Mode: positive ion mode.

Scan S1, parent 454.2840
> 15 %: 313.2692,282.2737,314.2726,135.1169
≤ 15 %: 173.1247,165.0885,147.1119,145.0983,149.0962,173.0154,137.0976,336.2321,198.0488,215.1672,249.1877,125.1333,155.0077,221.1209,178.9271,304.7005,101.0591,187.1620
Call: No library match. No confident formula. Precursor loses C2H8NO4P to 313.2692. Fragments with one fitting formula: 125.1333 C9H17+. Observed at 547 s.

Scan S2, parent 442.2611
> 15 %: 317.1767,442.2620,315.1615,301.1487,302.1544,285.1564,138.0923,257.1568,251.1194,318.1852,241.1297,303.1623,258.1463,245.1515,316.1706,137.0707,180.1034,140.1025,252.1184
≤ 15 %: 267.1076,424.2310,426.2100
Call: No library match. Tentative formulas, best first: C23H40NO5S+ (89% of fragment height). Observed at 426 s.

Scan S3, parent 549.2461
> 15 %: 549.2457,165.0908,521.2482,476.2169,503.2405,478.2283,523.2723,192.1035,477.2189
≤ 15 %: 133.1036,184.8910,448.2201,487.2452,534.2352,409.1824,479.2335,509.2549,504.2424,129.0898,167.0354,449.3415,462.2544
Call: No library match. Tentative formulas, best first: C27H37N2O10+ (82% of fragment height). Precursor loses CO to 521.2482, CH2O2 to 503.2405. Observed at 752 s.

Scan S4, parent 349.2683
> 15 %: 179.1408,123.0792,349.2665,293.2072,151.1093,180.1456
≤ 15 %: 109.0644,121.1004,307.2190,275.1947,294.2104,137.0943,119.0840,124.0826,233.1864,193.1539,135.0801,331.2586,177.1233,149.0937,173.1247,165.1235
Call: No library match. Tentative formulas, best first: C17H37N2O5+ (80% of fragment height). Precursor loses C4H8 to 293.2072. Observed at 627 s.

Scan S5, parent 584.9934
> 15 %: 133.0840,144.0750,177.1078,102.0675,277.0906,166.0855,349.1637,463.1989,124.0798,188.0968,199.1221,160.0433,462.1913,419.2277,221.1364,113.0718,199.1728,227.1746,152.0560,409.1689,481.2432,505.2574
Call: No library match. No confident formula. Fragments with one fitting formula: 144.0750 C5H10N3O2+, 113.0718 C5H9N2O+. Observed at 343 s.

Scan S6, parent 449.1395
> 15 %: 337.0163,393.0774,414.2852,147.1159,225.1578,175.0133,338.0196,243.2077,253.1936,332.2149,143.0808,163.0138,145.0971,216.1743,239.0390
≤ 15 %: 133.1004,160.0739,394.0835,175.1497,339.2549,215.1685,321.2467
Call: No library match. No confident formula. Precursor loses C4H8 to 393.0774. Observed at 436 s.

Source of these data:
Organism: Homo sapiens
Mass spectrometer: maXis
Study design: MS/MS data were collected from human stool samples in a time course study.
Material: stool
Method: maXis instrument, MS/MS
Dataset: Human Stool Study from Human Stool
